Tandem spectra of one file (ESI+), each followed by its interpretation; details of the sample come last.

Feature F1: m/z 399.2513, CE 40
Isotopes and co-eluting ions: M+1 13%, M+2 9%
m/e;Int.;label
57.070;82;C4H9+
71.086;27;C5H11+
75.977;20;
77.080;20;
83.086;26;C6H11+
98.984;30;H4O4P+
199.074;100;C6H16O5P+
279.171;51;
299.163;37;C12H28O6P+ (C6H12O lost)
307.165;40;
311.176;33;
Call: [M+H]+ of C18H39O7P; best candidate, uncertain: Tri(butoxyethyl)phosphate, CCCCOCCOP(=O)(OCCOCCCC)OCCOCCCC. Likely class: Organic phosphoric acids and derivatives. (p = 0.66). Observed at 21.2 min.
Structure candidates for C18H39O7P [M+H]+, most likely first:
Tri(butoxyethyl)phosphate, CCCCOCCOP(=O)(OCCOCCCC)OCCOCCCC 66%
other 34%

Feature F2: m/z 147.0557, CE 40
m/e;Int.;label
82.997;5;
91.054;10;C7H7+ (CN2O lost)
123.965;7;
130.029;17;
133.959;6;
147.056;100;C8H7N2O+ (precursor)
Call: C8H7N2O+; most likely C8H6N2O as [M+H]+. No structure assigned. (p = 0.71) The spectrum may be mixed. Observed at 21.2 min.
Structure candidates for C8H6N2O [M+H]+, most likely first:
2-aminoindol-3-one, NC1=Nc2ccccc2C1=O 26%
4-cyanobenzamide, N#Cc1ccc(C(N)=O)cc1 9%
3-imino-1-pyridin-3-ylprop-2-en-1-one, N=C=CC(=O)c1cccnc1 5%
4-(3H-diazirin-3-yl)benzaldehyde, O=Cc1ccc(C2N=N2)cc1 3%
other 57%

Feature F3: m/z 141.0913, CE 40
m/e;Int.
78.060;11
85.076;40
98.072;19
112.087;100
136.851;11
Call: C8H13O2+; most likely C8H12O2 as [M+H]+. No structure assigned. The spectrum may be mixed. Observed at 21.2 min.

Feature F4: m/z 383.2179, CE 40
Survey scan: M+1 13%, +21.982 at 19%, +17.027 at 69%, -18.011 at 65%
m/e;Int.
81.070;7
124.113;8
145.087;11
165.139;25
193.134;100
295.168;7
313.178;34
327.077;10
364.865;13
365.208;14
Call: Mass differences fit H2O to 365.208. By mass alone: 165.139 C10H17N2+, 145.087 C7H13O3+, 124.113 C8H14N+, 81.070 C6H9+. Observed at 21.2 min.

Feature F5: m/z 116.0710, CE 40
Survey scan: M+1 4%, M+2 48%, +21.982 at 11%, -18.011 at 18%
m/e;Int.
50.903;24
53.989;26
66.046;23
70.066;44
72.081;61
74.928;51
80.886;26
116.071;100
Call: The ion is C5H10NO2+. Observed at 21.2 min.

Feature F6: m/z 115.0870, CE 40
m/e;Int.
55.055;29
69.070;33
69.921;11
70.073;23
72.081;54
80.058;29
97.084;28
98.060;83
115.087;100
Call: Mass differences fit NH3 to 98.060, HNCO to 72.081. Ranked ion formulas (unconfirmed): C5H11N2O+ (score 0.89, explains 59%). If right, neutral C5H10N2O, [M+H]+. Under C5H11N2O+: peaks explained: 98.060 C5H8NO+, 72.081 C4H10N+, 55.055 C4H7+. The spectrum may be mixed. Observed at 21.2 min.

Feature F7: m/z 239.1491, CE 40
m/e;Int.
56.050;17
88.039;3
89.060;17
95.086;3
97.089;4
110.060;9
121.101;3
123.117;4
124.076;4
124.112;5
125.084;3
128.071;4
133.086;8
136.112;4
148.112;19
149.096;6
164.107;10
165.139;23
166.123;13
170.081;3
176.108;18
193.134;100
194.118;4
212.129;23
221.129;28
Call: By mass alone: 166.123 C10H16NO+, 165.139 C10H17N2+, 164.107 C10H14NO+, 133.086 C6H13O3+, 110.060 C6H8NO+, 89.060 C4H9O2+, 56.050 C3H6N+. Commonly read as 89.060 (polyethylene glycol unit), though other structures fit. The spectrum may be mixed. Observed at 21.2 min.

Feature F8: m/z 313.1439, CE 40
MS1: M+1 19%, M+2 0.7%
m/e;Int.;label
56.050;4;
91.055;100;C7H7+
105.045;4;
148.113;3;
149.024;43;C8H5O3+ (C11H16O lost)
164.108;2;
165.139;3;
176.108;3;
193.134;15;
221.129;2;
239.140;2;
295.167;2;
Call: [M+H]+ of C19H20O4; probably Benzyl butyl phthalate, CCCCOC(=O)c1ccccc1C(=O)OCc1ccccc1 or a near isomer. Likely class: Benzene and substituted derivatives. (p = 0.85). Observed at 21.2 min.
Structure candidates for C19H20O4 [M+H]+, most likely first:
Benzyl butyl phthalate, CCCCOC(=O)c1ccccc1C(=O)OCc1ccccc1 85%
other 15%

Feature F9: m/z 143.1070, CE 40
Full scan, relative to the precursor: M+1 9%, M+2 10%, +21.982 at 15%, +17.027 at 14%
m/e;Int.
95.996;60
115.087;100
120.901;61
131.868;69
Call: The ion is C8H15O2+. Observed at 21.2 min.

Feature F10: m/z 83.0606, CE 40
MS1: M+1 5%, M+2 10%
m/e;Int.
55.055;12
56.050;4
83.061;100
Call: C4H7N2+; most likely C4H6N2 as [M+H]+. No structure assigned. Observed at 21.2 min.

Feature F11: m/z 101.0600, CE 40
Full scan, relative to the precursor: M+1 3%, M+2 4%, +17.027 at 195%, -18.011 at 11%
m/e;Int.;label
55.055;65;C4H7+ (CH2O2 lost)
59.061;100;
83.049;37;C5H7O+ (H2O lost)
101.060;52;C5H9O2+ (precursor)
Call: The ion is C5H9O2+. (p = 1.00). Observed at 21.1 min.
Structure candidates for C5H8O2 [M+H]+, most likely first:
5-valerolactone, O=C1CCCCO1 8%
3,3-Dimethylacrylic acid, CC(C)=CC(=O)O 8%
Acetylacetone, CC(=O)CC(C)=O 8%
Tiglic acid, CC=C(C)C(=O)O 8%
pent-2-enoic acid, CCC=CC(=O)O 5%
other 63%

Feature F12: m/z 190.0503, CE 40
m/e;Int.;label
65.039;2;
70.066;3;
98.060;20;
116.071;33;
121.029;11;C7H5O2+ (C3H3NO lost)
121.040;3;
149.024;100;C8H5O3+ (C2H3N lost)
Call: Tentative composition C10H8NO3+. (p = 0.86) The spectrum may be mixed. Observed at 21.2 min.

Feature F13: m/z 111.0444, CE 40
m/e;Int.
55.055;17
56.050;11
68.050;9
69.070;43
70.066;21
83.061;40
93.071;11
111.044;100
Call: By mass alone: 55.055 C4H7+. The spectrum may be mixed. Observed at 21.1 min.

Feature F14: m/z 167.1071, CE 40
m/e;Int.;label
55.055;15;C4H7+ (C6H8O2 lost)
67.055;14;C5H7+ (C5H8O2 lost)
79.054;35;C6H7+ (C4H8O2 lost)
81.070;21;C6H9+ (C4H6O2 lost)
83.050;18;C5H7O+ (C5H8O lost)
89.060;68;
93.070;41;C7H9+ (C3H6O2 lost)
97.065;16;C6H9O+ (C4H6O lost)
105.033;16;C7H5O+ (C3H10O lost)
107.049;28;C7H7O+ (C3H8O lost)
107.086;79;C8H11+ (C2H4O2 lost)
109.065;45;C7H9O+ (C3H6O lost)
121.102;40;C9H13+ (CH2O2 lost)
123.080;13;C8H11O+ (C2H4O lost)
125.096;22;C8H13O+ (C2H2O lost)
131.086;14;C10H11+ (2 H2O lost)
133.088;11;
149.024;60;
149.097;43;C10H13O+ (H2O lost)
151.097;35;
167.107;100;C10H15O2+ (precursor)
Call: C10H15O2+; most likely C10H14O2 as [M+H]+. No structure assigned. (p = 0.87) The spectrum may be mixed. Observed at 21.2 min.

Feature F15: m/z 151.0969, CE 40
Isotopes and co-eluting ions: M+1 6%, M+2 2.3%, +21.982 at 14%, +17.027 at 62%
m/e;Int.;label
73.065;3;
81.070;5;
89.060;100;C4H9O2+ (C2H6O2 lost)
93.070;4;
95.086;4;
105.070;5;
107.086;3;
109.101;3;
123.093;3;
133.086;3;
Call: Tentatively Triethylene glycol, OCCOCCOCCO or a related isomer (C6H14O4, [M+H]+). Likely class: Organooxygen compounds. (p = 0.52). Observed at 21.2 min.
Structure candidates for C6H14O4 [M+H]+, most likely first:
Triethylene glycol, OCCOCCOCCO 45%
other 55%

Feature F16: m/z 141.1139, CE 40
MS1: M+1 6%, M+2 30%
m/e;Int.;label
85.077;45;C4H9N2+ (C2H4N2 lost)
93.119;9;
98.071;24;C4H8N3+ (C2H5N lost)
112.087;82;C5H10N3+ (CH3N lost)
141.114;100;C6H13N4+ (precursor)
Call: [M+H]+ of C6H12N4; probably Methenamine, C1N2CN3CN1CN(C2)C3 or a near isomer. (p = 0.80). Observed at 21.2 min.
Structure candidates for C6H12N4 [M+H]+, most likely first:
Methenamine, C1N2CN3CN1CN(C2)C3 40%
1,3,5-triazatricyclo[3.3.1.03,7]nonan-7-amine, NC12CN3CN(CN1C3)C2 3%
1,2,3,4,5,6,7,8-octahydropyrazino[2,3-b]pyrazine, C1CNC2=C(N1)NCCN2 3%
other 54%

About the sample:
MS platform: Thermo Q Exactive HF-X Orbitrap
Run type: pooled QC
Method: positive ion data-dependent MS/MS
Sample: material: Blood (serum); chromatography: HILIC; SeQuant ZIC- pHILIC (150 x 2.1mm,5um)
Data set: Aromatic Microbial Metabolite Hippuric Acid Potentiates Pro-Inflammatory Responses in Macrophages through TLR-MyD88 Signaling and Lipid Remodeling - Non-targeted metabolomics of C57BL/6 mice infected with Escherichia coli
